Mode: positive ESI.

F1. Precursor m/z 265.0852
(70.0287,100) <C3H4NO+>
(104.0527,84) <C4H10NS+>
(150.0582,77) <C5H12NO2S+ from *NC(CCSC)C(=O)O>
(122.0712,62)
(171.0763,58) <C7H11N2O3+ (loss of C2H6O2S)>
(56.0497,52) <C3H6N+>
(74.0235,51) <C2H4NO2+>
(265.0856,48) <precursor>
(219.0795,47) <C8H15N2O3S+ (loss of CH2O2)>
(133.0316,47) <C5H9O2S+ from *C(CCSC)C(=O)O>
(61.0108,24) <C2H5S+>
(144.0476,17) <C6H10NOS+>
(154.0503,12) <C7H8NO3+>
(102.0549,12) <C4H8NO2+>
(84.0809,11) <C5H10N+>
(126.0553,11) <C6H8NO2+>
(70.0654,9) <C4H8N+>
(87.0266,8) <C4H7S+>
(88.0395,7) <C3H6NO2+>
(217.0820,7) <C8H13N2O5+ (loss of CH4S)>
(81.0446,6) <C4H5N2+>
(110.0604,6) <C6H8NO+>
(68.0495,6) <C4H6N+>
(144.0653,5) <C6H10NO3+>
(86.0965,5) <C5H12N+>
(74.0601,4) <C3H8NO+>
(82.0651,4) <C5H8N+>
(80.0493,4)
Identity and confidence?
[M+H]+ of C9H16N2O5S, probably CSCCC(NC(=O)CC(N)C(=O)O)C(=O)O. Eluted at 71 s.
Candidates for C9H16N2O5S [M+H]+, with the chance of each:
0.78 CSCCC(NC(=O)CC(N)C(=O)O)C(=O)O
0.22 not listed

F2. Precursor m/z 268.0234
(120.0808,100)
(123.0552,61) <C6H7N2O+>
(188.0664,35) <C6H10N3O4+ (loss of SO3)>
(68.0495,24) <C4H6N+>
(121.0842,24)
(126.0298,20) <C4H4N3O2+>
(144.0406,7) <C4H6N3O3+>
(103.0538,4)
(268.0230,3) <precursor>
(74.0600,3)
(93.0699,2)
(209.0920,2)
(70.0653,2)
(84.0807,2)
(120.0447,2)
(136.0618,2)
(191.0814,2)
(249.1214,1)
(250.1270,1)
(104.0577,1)
(167.0810,1)
(163.0865,1)
(110.0711,1)
(84.0443,1)
(95.0493,1)
Best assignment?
Ion C6H10N3O7S+, likely [M+H]+ of C6H9N3O7S; structure open. Class: Azoles. Eluted at 78 s.
Candidates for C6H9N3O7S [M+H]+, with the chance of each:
0.43 O=[N+]([O-])c1cnc(CO)n1CCOS(=O)(=O)O
0.09 O=[N+]([O-])c1cnc(COS(=O)(=O)O)n1CCO (in silico)
0.48 not listed

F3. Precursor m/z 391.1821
(86.0963,100) <C5H12N+>
(72.0807,96) <C4H10N+>
(84.0807,59) <C5H10N+>
(147.1128,59) <C6H15N2O2+>
(217.1367,38)
(172.1153,37)
(130.0863,36) <C6H12NO2+>
(104.0528,32)
(56.0497,29) <C3H6N+>
(84.0443,28) <C4H6NO+>
(102.0549,26) <C4H8NO2+>
(129.1022,24) <C6H13N2O+>
(61.0108,16)
(74.0600,15) <C3H8NO+>
(272.1244,11) <C11H18N3O5+>
(219.1341,11) <C9H19N2O4+>
(127.0499,10) <C5H7N2O2+>
(244.1278,10)
(124.1123,9) <C8H14N+>
(71.0857,9) <C5H11+>
(173.0561,9) <C6H9N2O4+>
(169.1338,9) <C9H17N2O+>
(148.0605,9) <C5H10NO4+>
(245.1302,8)
(130.0497,8) <C5H8NO3+>
(373.1705,8) <C15H25N4O7+ (loss of H2O)>
(60.0448,7) <C2H6NO+>
(55.0546,7) <C4H7+>
Which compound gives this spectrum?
Ion C15H27N4O8+, likely [M+H]+ of C15H26N4O8; structure open. A better scan would help confirm this. Eluted at 79 s.

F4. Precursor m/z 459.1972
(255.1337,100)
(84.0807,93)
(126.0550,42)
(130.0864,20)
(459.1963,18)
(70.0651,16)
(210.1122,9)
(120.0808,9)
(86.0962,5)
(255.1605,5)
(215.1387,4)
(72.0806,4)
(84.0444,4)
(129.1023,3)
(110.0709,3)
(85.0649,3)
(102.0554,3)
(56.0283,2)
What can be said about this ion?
Formula candidates: C20H31N2O10+ (95% of fragment height). Fragments with one fitting formula: 130.0864 C6H12NO2+, 126.0550 C6H8NO2+, 120.0808 C8H10N+, 86.0962 C5H12N+, 84.0807 C5H10N+, 70.0651 C4H8N+. Commonly read as 84.0807 (lysine or pipecolate immonium), 70.0651 (proline immonium), though other structures fit. Eluted at 97 s.

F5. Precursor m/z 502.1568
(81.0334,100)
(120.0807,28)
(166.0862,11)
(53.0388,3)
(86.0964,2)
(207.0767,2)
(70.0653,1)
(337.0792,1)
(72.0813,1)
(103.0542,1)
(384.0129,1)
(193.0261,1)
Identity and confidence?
Fragments with one fitting formula: 120.0807 C8H10N+, 81.0334 C5H5O+. Commonly read as 120.0807 (phenylalanine immonium), though other structures fit. Eluted at 101 s.

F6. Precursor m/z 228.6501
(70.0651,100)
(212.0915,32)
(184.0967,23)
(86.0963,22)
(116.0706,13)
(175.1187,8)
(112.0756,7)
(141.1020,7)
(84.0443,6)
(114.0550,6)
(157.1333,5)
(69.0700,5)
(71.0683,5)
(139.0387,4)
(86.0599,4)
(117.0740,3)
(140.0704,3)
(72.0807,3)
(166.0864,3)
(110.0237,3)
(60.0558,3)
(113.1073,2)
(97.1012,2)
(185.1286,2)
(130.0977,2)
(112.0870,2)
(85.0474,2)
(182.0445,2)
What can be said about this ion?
No annotation. Eluted at 109 s.

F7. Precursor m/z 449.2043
(449.2061,100) <precursor>
(84.0807,86) <C5H10N+>
(120.0808,56) <C8H10N+>
(104.0528,50) <C4H10NS+>
(129.1021,47) <C6H13N2O+>
(102.0549,42) <C4H8NO2+>
(84.0443,39) <C4H6NO+>
(130.0864,35) <C6H12NO2+>
(147.1127,34) <C6H15N2O2+>
(223.1072,26) <C11H15N2O3+>
(146.0636,26) <C6H12NOS+>
(56.0497,25) <C3H6N+>
(61.0108,17) <C2H5S+>
(98.0599,16) <C5H8NO+>
(86.0965,15) <C5H12N+>
(258.1450,13) <C11H20N3O4+>
(174.0582,11) <C7H12NO2S+>
(276.1545,9) <C11H22N3O5+>
(70.0651,9) <C4H8N+>
(110.0712,6) <C5H8N3+>
(240.1333,6) <C11H18N3O3+>
(74.0601,5) <C3H8NO+>
(72.0807,5) <C4H10N+>
(60.0446,4) <C2H6NO+>
(159.0916,4) <C10H11N2+>
(101.1073,4) <C5H13N2+>
(116.0701,4) <C5H10NO2+>
(219.1335,4) <C9H19N2O4+>
Best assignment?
Ion C18H33N4O7S+, likely [M+H]+ of C18H32N4O7S; structure open. Eluted at 138 s.
Candidates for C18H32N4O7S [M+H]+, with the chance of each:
0.21 CSCCC(NC(C)=O)C(=O)NC(CCC(=O)O)C(=O)NC(CCCCN)C(=O)O (in silico)
0.79 not listed

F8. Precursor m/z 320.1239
(173.1283,100)
(159.0916,92) <C10H11N2+>
(86.0963,76) <C5H12N+>
(303.0968,66) <C15H15N2O5+ (loss of NH3)>
(144.0806,44) <C10H10N+>
(132.0808,44) <C9H10N+>
(201.1231,35)
(170.0597,29) <C11H8NO+>
(130.0652,28) <C9H8N+>
(60.0445,25) <C2H6NO+>
(87.0552,15) <C3H7N2O+>
(128.1068,12) <C7H14NO+>
(302.1707,12)
(120.0655,9) <C4H10NO3+>
(116.0704,8) <C5H10NO2+>
(142.0653,8) <C10H8N+>
(320.1214,8) <precursor>
(88.0392,7) <C3H6NO2+>
(70.0652,6) <C4H8N+>
(74.0598,6) <C3H8NO+>
(115.0540,5) <C9H7+>
(71.0128,4) <C3H3O2+>
(56.0497,4) <C3H6N+>
(160.0751,4) <C10H10NO+>
(215.1387,4)
(72.0807,3)
(84.0807,3)
(84.0443,3)
What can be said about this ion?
The ion is C15H18N3O5+. Class: Carboxylic acids and derivatives. Eluted at 139 s.

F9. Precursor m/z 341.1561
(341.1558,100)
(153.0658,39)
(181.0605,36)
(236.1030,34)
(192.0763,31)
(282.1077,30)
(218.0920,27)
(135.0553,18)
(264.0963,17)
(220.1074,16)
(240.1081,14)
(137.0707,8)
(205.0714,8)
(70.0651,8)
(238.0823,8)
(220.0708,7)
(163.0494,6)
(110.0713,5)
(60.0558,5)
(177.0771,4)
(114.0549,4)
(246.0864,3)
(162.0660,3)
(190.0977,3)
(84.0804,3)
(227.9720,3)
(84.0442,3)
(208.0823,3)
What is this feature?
Formula candidates: C13H21N6O5+ (100% of fragment height). Fragments with one fitting formula: 137.0707 C7H9N2O+, 114.0549 C5H8NO2+, 110.0713 C5H8N3+, 84.0804 C5H10N+, 84.0442 C4H6NO+, 70.0651 C4H8N+. Commonly read as 70.0651 (proline immonium), though other structures fit. Eluted at 142 s.

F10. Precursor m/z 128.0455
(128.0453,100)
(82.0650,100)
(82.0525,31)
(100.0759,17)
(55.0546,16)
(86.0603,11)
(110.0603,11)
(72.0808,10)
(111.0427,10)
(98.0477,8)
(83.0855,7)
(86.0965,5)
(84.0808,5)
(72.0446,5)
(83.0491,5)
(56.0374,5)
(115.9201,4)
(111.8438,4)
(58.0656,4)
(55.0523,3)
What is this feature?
Ion formula probably C4H6N3O2+. Possibly formed in the source. Eluted at 143 s.

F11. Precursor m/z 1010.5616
(70.0651,100) <C4H8N+>
(1010.5615,21) <precursor>
(86.0964,13) <C5H12N+>
(141.1021,13) <C7H13N2O+>
(169.0970,11) <C8H13N2O2+>
(84.0807,11) <C5H10N+>
(167.0811,10) <C8H11N2O2+>
(127.0865,9) <C6H11N2O+>
(155.0816,9) <C7H11N2O2+>
(129.1021,7) <C6H13N2O+>
(70.0287,7) <C3H4NO+>
(157.0972,7) <C7H13N2O2+>
(84.0442,6) <C4H6NO+>
(258.1446,5) <C11H20N3O4+>
(185.0916,5) <C8H13N2O3+>
(283.1396,5)
(72.0807,5) <C4H10N+>
(195.0762,5) <C9H11N2O3+>
(572.3420,4)
(226.1188,4)
(173.1289,4)
(101.0713,3)
(280.1658,3)
(237.0873,3)
(209.0926,3)
(186.1238,3)
(139.0866,2)
(208.1084,2)
Identity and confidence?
Ion C44H76N13O14+, likely [M+H]+ of C44H75N13O14; structure open. Eluted at 202 s.

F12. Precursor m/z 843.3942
(70.0651,100) <C4H8N+>
(87.0552,71) <C3H7N2O+>
(843.3932,42) <precursor>
(70.0287,38) <C3H4NO+>
(615.2457,36)
(598.2214,32) <C22H32N9O11+>
(127.0501,31) <C5H7N2O2+>
(229.1543,31) <C11H21N2O3+>
(528.2166,25)
(581.1920,24) <C22H29N8O11+>
(84.0443,24) <C4H6NO+>
(172.0716,21) <C6H10N3O3+>
(88.0394,18) <C3H6NO2+>
(269.0879,16) <C10H13N4O5+>
(226.0815,14) <C9H12N3O4+>
(212.0664,14) <C8H10N3O4+>
(154.0607,13) <C6H8N3O2+>
(155.0446,12) <C6H7N2O3+>
(98.0236,12) <C4H4NO2+>
(85.0394,11) <C3H5N2O+>
(511.1910,11)
(224.0663,11) <C9H10N3O4+>
(110.0236,10) <C5H4NO2+>
(597.2349,10)
(99.0550,9) <C4H7N2O+>
(286.1142,9) <C10H16N5O5+>
(252.0613,9) <C10H10N3O5+>
(101.0710,8) <C4H9N2O+>
What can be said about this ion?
Ion formula probably C38H55N10O12+. This ion alone may not settle the call. Eluted at 207 s.

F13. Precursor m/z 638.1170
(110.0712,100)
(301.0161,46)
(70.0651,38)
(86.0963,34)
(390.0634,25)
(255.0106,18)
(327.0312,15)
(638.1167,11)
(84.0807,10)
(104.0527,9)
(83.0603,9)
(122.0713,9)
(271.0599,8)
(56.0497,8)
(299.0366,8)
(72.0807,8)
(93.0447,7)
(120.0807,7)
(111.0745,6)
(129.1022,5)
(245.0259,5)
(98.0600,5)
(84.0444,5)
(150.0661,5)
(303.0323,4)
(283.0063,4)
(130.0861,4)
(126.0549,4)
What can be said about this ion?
Fragments with one fitting formula: 129.1022 C6H13N2O+, 122.0713 C6H8N3+, 120.0807 C8H10N+, 110.0712 C5H8N3+, 98.0600 C5H8NO+, 93.0447 C5H5N2+, 86.0963 C5H12N+, 84.0807 C5H10N+, 83.0603 C4H7N2+, 72.0807 C4H10N+, 70.0651 C4H8N+, 56.0497 C3H6N+. Commonly read as 110.0712 (histidine immonium), 86.0963 (leucine or isoleucine immonium), 70.0651 (proline immonium), though other structures fit. Eluted at 213 s.

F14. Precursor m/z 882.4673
(70.0651,100) <C4H8N+>
(882.4669,29) <precursor>
(86.0963,16) <C5H12N+>
(147.0764,16) <C5H11N2O3+>
(444.2450,15)
(169.0970,15) <C8H13N2O2+>
(141.1020,15) <C7H13N2O+>
(167.0815,11) <C8H11N2O2+>
(155.0813,10) <C7H11N2O2+>
(127.0866,10) <C6H11N2O+>
(130.0497,8) <C5H8NO3+>
(185.0920,8) <C8H13N2O3+>
(72.0808,7) <C4H10N+>
(157.0971,7) <C7H13N2O2+>
(70.0287,7) <C3H4NO+>
(283.1399,6) <C12H19N4O4+>
(84.0445,6) <C4H6NO+>
(422.2034,5)
(736.3970,5)
(115.0866,5) <C5H11N2O+>
(280.1641,5)
(186.1230,4) <C8H16N3O2+>
(226.1190,4)
(195.0765,4)
(260.1611,3)
(558.2916,3)
(84.0807,3)
(439.2309,3)
Annotation?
Ion formula probably C38H64N11O13+. Eluted at 217 s.

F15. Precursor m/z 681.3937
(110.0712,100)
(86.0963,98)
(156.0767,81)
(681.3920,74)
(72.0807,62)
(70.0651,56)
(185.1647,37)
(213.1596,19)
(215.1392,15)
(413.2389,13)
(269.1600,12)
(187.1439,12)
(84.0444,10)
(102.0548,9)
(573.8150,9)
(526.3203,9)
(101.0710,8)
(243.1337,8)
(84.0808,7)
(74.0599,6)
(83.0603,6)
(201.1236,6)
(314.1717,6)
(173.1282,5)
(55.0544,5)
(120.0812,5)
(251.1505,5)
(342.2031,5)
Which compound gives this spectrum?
Fragments with one fitting formula: 173.1282 C8H17N2O2+, 156.0767 C6H10N3O2+, 120.0812 C8H10N+, 110.0712 C5H8N3+, 102.0548 C4H8NO2+, 101.0710 C4H9N2O+, 86.0963 C5H12N+, 84.0808 C5H10N+, 84.0444 C4H6NO+, 83.0603 C4H7N2+, 74.0599 C3H8NO+, 72.0807 C4H10N+, 70.0651 C4H8N+, 55.0544 C4H7+. Commonly read as 110.0712 (histidine immonium), 86.0963 (leucine or isoleucine immonium), 70.0651 (proline immonium), though other structures fit. Eluted at 218 s.

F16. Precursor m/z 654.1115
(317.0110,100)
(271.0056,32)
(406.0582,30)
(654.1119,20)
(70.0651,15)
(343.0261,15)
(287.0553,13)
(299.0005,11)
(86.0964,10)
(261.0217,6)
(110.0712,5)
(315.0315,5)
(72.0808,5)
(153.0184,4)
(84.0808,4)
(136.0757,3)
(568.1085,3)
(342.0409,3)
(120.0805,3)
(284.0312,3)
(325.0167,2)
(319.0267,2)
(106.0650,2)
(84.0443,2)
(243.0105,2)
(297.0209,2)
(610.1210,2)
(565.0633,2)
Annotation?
Fragments with one fitting formula: 110.0712 C5H8N3+, 86.0964 C5H12N+, 70.0651 C4H8N+. Commonly read as 70.0651 (proline immonium), though other structures fit. Eluted at 219 s.

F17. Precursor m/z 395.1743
(106.0651,100) <C7H8N+>
(174.0582,51) <C7H12NO2S+>
(191.0847,48)
(128.0528,36) <C6H10NS+>
(84.0807,33) <C5H10N+>
(395.1736,30) <precursor>
(129.1022,28) <C6H13N2O+>
(324.1371,28) <C15H22N3O3S+ (loss of C3H5NO)>
(70.0651,26) <C4H8N+>
(177.1021,22) <C10H13N2O+>
(120.0807,12) <C8H10N+>
(100.0392,10) <C4H6NO2+>
(175.0866,8) <C10H11N2O+>
(205.0970,7) <C11H13N2O2+>
(86.0964,7) <C5H12N+>
(307.1096,7) <C15H19N2O3S+ (loss of C3H8N2O)>
(160.0426,7) <C6H10NO2S+>
(147.0917,6) <C9H11N2+>
(204.1130,6) <C11H14N3O+>
(377.1641,5) <C18H25N4O3S+ (loss of H2O)>
(146.0631,3)
(151.0868,3)
(274.1519,3)
(116.0706,3)
(134.0598,3)
(189.0693,3)
(175.1192,3)
(69.0447,3)
Identity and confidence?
Ion C18H27N4O4S+, likely [M+H]+ of C18H26N4O4S; structure open. Class: Carboxylic acids and derivatives. Eluted at 220 s.
Candidates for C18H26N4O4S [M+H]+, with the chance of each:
0.19 CC(N)C(=O)NC(C(=O)NCC1NC(C(=O)O)C(C)(C)S1)c1ccccc1 (in silico)
0.81 not listed

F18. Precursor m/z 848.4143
(159.0915,100) <C10H11N2+>
(848.4125,46) <precursor>
(84.0807,31) <C5H10N+>
(132.0808,23) <C9H10N+>
(129.1021,20) <C6H13N2O+>
(86.0963,14) <C5H12N+>
(70.0651,13) <C4H8N+>
(130.0651,12) <C9H8N+>
(204.1339,11) <C8H18N3O3+>
(130.0862,10) <C6H12NO2+>
(231.0967,9) <C9H15N2O5+>
(203.1026,9) <C8H15N2O4+>
(84.0443,8) <C4H6NO+>
(140.0708,7) <C7H10NO2+>
(74.0600,7) <C3H8NO+>
(319.1595,7)
(110.0712,6) <C5H8N3+>
(102.0549,5) <C4H8NO2+>
(72.0806,5) <C4H10N+>
(147.1126,5) <C6H15N2O2+>
(56.0497,5) <C3H6N+>
(170.0601,4) <C11H8NO+>
(101.0707,4)
(417.1758,4)
(144.0805,4)
(186.1239,4)
(160.0755,3)
(255.1500,3)
Best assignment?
Ion formula probably C38H58N9O13+. Eluted at 221 s.
Candidates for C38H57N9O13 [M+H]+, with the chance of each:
0.14 CC(C)CC(NC(=O)C(N)CCC(=O)O)C(=O)NC(CC(=O)O)C(=O)NC(CCCCN)C(=O)NC(Cc1c[nH]c2ccccc12)C(=O)NC(C)C(=O)NC(CO)C(=O)O
0.86 not listed

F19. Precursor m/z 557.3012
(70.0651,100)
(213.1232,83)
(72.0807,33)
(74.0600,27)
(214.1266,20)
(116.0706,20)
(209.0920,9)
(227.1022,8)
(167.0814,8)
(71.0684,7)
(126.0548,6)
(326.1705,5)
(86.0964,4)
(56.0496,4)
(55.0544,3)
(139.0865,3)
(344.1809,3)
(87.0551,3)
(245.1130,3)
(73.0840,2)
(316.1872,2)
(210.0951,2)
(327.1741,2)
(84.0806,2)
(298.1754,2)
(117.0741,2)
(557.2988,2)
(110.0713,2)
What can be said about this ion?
Ion C25H42N5O9+, likely [M+H]+ of C25H41N5O9; structure open. Class: Polypeptides. The selected precursor is its M+1 isotope peak. Eluted at 227 s.

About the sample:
Sample origin: Mus musculus
Mass spectrometer: Q Exactive
Extract: 70% methanol
Material: cecum
Study: BAAT knockout mouse metabolome
Accession: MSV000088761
